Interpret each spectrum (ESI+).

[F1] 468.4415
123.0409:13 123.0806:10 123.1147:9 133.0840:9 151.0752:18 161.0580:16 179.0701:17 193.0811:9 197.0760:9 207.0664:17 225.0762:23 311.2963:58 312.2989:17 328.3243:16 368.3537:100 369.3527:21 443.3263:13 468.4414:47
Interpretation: Ion formula probably C29H58NO3+. Retention time: 335 s.

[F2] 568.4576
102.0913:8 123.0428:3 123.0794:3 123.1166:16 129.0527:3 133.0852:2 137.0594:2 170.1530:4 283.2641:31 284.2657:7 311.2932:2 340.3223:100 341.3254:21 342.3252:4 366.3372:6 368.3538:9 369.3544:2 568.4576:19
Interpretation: Ion formula probably C33H62NO6+. A better scan would help confirm this. Retention time: 341 s.

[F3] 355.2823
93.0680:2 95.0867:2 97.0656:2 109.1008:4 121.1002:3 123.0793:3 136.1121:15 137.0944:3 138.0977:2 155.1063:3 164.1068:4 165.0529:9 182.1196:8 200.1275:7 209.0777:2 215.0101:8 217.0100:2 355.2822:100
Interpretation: Low-mass fragments fit 155.1063 C9H15O2+, 136.1121 C9H14N+, 109.1008 C8H13+. No confident formula. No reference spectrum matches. Retention time: 337 s.

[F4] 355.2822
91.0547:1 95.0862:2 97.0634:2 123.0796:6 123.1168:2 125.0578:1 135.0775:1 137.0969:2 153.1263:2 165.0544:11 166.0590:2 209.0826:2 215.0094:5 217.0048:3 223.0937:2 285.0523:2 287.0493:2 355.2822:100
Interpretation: Low-mass fragments fit 123.1168 C9H15+. No confident formula. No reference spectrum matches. Retention time: 340 s.

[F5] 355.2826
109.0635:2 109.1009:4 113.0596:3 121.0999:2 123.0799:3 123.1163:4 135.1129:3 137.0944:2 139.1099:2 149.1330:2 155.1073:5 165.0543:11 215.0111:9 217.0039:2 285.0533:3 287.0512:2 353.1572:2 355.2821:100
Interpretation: Ion formula probably C21H39O4+. A better scan would help confirm this. Retention time: 335 s.

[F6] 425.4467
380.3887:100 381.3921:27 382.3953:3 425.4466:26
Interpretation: Tentatively N-[3-(dimethylamino)propyl]docosanamide, CCCCCCCCCCCCCCCCCCCCCC(=O)NCCCN(C)C or a related isomer (C27H56N2O, [M+H]+). Likely class: Fatty Acyls. Retention time: 353 s.
Peaks:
- 380.3887 = C25H50NO+ loss of C2H7N
- 425.4466 = C27H57N2O+ (precursor)
Candidates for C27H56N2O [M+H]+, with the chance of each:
- 62% N-[3-(dimethylamino)propyl]docosanamide, CCCCCCCCCCCCCCCCCCCCCC(=O)NCCCN(C)C
- 38% not listed

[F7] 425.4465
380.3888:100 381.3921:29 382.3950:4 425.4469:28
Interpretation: Tentatively N-[3-(dimethylamino)propyl]docosanamide, CCCCCCCCCCCCCCCCCCCCCC(=O)NCCCN(C)C or a related isomer (C27H56N2O, [M+H]+). Likely class: Fatty Acyls. Retention time: 357 s.
Peaks:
- 380.3888 = C25H50NO+ loss of C2H7N
- 425.4469 = C27H57N2O+ (precursor)
Candidates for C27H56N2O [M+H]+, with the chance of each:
- 62% N-[3-(dimethylamino)propyl]docosanamide, CCCCCCCCCCCCCCCCCCCCCC(=O)NCCCN(C)C
- 38% not listed

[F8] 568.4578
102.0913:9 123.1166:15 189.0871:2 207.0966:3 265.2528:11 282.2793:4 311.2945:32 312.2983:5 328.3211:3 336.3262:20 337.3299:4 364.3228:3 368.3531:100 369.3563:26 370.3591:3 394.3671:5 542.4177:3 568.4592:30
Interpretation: Likely formula C33H61NO6 ([M+H]+, ion C33H62NO6+). Retention time: 337 s.

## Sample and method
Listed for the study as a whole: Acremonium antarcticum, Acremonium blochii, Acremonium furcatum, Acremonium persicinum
Acquired on: impact HD
Preparation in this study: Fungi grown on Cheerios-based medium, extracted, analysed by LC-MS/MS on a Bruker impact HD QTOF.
Medium: Cheerios-based medium
Method: LC-MS/MS, Bruker impact HD
Title: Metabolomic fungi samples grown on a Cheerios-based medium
Tags: Metabolomic, fungi, Microbes, Cheerios
Repository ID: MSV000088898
